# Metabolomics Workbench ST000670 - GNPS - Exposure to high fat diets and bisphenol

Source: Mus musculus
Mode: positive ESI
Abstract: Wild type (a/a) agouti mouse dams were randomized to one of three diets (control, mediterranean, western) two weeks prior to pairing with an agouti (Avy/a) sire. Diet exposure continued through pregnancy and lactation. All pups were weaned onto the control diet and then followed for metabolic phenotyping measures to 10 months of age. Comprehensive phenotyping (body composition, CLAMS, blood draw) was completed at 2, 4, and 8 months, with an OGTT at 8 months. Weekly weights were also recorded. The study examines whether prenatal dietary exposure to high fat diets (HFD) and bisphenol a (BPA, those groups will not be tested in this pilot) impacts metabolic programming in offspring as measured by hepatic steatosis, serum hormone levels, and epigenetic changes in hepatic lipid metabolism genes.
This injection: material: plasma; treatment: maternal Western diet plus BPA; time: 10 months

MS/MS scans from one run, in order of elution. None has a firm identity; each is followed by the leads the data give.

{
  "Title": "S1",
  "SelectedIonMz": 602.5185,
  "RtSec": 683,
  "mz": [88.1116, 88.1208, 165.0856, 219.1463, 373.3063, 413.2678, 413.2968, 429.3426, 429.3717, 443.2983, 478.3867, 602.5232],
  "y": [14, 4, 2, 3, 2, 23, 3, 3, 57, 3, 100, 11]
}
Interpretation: Best ion formula, uncertain: C38H68NO4+. This scan alone may not settle the call.

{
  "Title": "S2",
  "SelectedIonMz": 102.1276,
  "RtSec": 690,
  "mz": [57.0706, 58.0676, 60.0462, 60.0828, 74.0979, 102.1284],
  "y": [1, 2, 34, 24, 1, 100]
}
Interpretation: Best ion formula, uncertain: C6H16N+. Possibly formed in the source.

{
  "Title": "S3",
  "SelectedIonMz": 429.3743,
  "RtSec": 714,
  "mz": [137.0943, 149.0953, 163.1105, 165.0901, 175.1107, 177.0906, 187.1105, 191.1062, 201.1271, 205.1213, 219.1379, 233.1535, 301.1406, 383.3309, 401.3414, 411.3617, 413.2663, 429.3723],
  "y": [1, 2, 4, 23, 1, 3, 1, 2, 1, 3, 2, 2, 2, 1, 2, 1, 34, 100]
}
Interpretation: Best ion formula, uncertain: C29H49O2+. This scan alone may not settle the call.

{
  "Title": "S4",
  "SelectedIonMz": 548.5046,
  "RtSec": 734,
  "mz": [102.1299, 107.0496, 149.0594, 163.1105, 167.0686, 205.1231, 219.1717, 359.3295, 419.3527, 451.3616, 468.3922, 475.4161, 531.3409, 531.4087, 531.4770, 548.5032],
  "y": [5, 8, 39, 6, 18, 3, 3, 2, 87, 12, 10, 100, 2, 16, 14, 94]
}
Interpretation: Losses from the precursor: NH3 to 531.4770. [M+NH4]+ of C35H62O3; probably Irganox 1076, CCCCCCCCCCCCCCCCCCOC(=O)CCc1cc(C(C)(C)C)c(O)c(C(C)(C)C)c1 or a near isomer. Class: Fatty Acyls.
Ranked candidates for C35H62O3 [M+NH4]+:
  Irganox 1076, CCCCCCCCCCCCCCCCCCOC(=O)CCc1cc(C(C)(C)C)c(O)c(C(C)(C)C)c1 (0.38)
  octadecyl 3-(2,3-ditert-butyl-4-hydroxyphenyl)propanoate, CCCCCCCCCCCCCCCCCCOC(=O)CCc1ccc(O)c(C(C)(C)C)c1C(C)(C)C (0.03)
  none of these (0.59)

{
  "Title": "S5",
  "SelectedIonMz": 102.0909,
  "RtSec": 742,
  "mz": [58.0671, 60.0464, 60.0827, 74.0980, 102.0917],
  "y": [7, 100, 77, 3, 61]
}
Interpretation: Best ion formula, uncertain: C5H12NO+.

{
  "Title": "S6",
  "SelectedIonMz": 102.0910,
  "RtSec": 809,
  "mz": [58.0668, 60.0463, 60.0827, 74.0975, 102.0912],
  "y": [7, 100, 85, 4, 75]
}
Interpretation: Best ion formula, uncertain: C5H12NO+.

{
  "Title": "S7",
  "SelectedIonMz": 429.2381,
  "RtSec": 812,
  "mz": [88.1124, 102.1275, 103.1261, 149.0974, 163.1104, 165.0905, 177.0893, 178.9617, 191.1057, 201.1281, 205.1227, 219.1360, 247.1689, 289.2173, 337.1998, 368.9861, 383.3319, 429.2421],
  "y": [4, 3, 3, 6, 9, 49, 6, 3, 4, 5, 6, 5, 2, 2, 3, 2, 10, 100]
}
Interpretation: By mass alone: 102.1275 C6H16N+, 88.1124 C5H14N+.

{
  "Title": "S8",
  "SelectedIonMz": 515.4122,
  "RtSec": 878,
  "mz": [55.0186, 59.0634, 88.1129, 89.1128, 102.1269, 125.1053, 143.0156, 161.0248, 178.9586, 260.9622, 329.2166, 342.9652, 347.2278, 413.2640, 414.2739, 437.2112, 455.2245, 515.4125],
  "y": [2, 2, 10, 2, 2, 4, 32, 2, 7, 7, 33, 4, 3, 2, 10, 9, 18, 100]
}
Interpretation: By mass alone: 102.1269 C6H16N+, 88.1129 C5H14N+.

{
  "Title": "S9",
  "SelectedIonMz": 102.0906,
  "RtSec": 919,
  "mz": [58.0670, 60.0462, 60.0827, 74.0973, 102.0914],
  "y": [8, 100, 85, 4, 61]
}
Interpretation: Best ion formula, uncertain: C5H12NO+.

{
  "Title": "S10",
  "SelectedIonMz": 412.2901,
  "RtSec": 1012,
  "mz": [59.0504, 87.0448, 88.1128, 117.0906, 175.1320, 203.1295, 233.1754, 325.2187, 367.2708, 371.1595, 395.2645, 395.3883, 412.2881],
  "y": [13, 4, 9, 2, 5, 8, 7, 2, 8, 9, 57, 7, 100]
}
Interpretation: Losses from the precursor: NH3 to 395.2645. Best ion formula, uncertain: C19H42NO8+.
Ranked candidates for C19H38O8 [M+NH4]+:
  CC(O)COC(C)COC(C)COC(C)COC(C)COC(C)COC=O (in silico) (0.12)
  none of these (0.88)

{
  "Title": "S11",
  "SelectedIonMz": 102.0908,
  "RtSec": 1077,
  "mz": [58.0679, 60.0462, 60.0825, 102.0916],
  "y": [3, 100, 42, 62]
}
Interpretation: Best ion formula, uncertain: C5H12NO+.

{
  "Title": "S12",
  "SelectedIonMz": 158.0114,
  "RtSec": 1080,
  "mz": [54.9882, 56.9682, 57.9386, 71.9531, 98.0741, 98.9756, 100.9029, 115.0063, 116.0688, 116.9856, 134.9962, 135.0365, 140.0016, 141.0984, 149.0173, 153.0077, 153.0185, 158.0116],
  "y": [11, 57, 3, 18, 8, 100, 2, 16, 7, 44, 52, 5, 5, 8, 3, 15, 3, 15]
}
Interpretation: Reads as inorganic or metal-containing ion.

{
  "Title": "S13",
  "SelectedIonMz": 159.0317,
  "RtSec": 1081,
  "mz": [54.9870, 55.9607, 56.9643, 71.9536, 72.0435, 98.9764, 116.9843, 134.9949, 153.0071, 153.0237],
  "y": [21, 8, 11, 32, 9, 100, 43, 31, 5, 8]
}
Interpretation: Reads as inorganic or metal-containing ion.

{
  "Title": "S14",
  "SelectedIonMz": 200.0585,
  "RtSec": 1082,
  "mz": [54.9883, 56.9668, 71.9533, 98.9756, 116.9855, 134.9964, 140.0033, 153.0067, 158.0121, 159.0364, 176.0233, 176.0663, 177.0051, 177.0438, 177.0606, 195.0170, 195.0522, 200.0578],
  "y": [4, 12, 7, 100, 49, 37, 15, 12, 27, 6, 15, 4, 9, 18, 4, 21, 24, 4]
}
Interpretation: Probably not a sample metabolite as such: calcium adduct ion, CaC7H14NO3+.

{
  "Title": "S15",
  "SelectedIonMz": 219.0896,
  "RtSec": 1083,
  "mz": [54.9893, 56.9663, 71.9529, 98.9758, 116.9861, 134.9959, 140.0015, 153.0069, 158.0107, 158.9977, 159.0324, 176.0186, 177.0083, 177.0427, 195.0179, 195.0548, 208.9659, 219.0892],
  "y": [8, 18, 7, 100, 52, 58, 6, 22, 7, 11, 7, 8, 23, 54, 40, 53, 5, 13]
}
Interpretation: Reads as metal adduct ion.

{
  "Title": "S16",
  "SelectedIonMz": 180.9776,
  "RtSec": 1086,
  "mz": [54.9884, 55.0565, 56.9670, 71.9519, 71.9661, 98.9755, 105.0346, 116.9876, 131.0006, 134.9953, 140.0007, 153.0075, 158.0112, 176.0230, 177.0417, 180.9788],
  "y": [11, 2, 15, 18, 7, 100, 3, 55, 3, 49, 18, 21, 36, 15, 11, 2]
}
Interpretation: Probably not a sample metabolite as such: calcium adduct ion, CaC4H6O4Na+.

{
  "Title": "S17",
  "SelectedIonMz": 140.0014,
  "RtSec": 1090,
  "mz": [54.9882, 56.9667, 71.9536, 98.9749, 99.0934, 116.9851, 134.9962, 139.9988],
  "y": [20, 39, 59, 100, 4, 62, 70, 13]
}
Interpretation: Reads as inorganic or metal-containing ion.

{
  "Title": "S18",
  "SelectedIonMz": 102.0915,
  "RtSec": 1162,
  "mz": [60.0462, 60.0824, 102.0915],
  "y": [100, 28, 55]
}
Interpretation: Best ion formula, uncertain: C5H12NO+.
